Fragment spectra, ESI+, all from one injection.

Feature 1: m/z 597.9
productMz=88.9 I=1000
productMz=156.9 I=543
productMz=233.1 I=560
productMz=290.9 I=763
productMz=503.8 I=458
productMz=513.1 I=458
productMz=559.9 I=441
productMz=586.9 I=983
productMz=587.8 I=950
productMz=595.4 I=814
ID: Reads as inorganic or metal-containing ion. RT = 3.6 min

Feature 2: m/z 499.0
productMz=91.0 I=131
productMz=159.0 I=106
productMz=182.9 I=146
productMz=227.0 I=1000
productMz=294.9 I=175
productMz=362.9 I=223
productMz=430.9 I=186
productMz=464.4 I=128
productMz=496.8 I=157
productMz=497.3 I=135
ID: Reads as inorganic or metal-containing ion. RT = 8.2 min

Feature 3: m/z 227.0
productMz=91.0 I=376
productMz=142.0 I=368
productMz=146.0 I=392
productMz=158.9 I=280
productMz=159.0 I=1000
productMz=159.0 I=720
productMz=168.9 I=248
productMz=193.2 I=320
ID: Reads as inorganic or metal-containing ion. RT = 8.6 min

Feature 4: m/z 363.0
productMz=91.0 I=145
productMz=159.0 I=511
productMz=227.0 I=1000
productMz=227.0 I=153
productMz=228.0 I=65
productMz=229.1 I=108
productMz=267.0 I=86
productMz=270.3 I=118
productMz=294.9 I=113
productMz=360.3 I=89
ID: Reads as inorganic or metal-containing ion. RT = 9.1 min

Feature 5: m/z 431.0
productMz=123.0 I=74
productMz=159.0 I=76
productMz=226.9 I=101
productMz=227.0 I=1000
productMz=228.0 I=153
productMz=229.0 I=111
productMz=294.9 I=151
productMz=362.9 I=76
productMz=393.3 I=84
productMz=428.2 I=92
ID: Reads as inorganic or metal-containing ion. RT = 9.5 min

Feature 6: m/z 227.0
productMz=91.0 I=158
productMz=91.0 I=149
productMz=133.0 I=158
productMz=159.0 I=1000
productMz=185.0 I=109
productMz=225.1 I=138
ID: Reads as inorganic or metal-containing ion. RT = 9.6 min

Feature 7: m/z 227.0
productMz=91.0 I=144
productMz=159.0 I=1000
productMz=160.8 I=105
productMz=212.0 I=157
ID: Reads as inorganic or metal-containing ion. RT = 9.6 min

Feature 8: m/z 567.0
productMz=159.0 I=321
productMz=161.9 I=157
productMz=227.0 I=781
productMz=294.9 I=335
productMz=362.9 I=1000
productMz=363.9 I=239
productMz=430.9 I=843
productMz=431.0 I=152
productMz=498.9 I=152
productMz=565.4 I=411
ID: Reads as inorganic or metal-containing ion. RT = 9.7 min

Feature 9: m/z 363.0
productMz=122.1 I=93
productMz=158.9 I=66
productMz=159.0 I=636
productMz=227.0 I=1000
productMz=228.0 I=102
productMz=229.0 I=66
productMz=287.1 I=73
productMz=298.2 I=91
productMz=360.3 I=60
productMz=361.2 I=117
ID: Reads as inorganic or metal-containing ion. RT = 9.8 min

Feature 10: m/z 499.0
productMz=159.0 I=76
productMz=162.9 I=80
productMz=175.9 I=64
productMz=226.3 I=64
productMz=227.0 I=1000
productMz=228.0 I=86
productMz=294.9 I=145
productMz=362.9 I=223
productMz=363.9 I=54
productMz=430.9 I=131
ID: Reads as inorganic or metal-containing ion. RT = 9.8 min

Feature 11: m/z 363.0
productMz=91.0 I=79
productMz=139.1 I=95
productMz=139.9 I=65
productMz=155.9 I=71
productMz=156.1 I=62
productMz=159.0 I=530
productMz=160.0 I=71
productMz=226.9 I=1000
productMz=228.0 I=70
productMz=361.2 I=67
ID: Reads as inorganic or metal-containing ion. RT = 9.9 min

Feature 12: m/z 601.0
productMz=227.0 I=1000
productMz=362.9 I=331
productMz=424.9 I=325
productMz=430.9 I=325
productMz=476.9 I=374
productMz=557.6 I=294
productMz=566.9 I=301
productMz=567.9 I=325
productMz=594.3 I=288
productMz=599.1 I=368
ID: Reads as inorganic or metal-containing ion. RT = 10.0 min

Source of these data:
MS platform: maXis
Preparation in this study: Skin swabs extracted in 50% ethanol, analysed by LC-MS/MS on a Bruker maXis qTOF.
Run details: material: beauty product; run type: standard
Project: 3D molecular analysis of skin surface Time Course -man-Face. MS/MS Data
Repository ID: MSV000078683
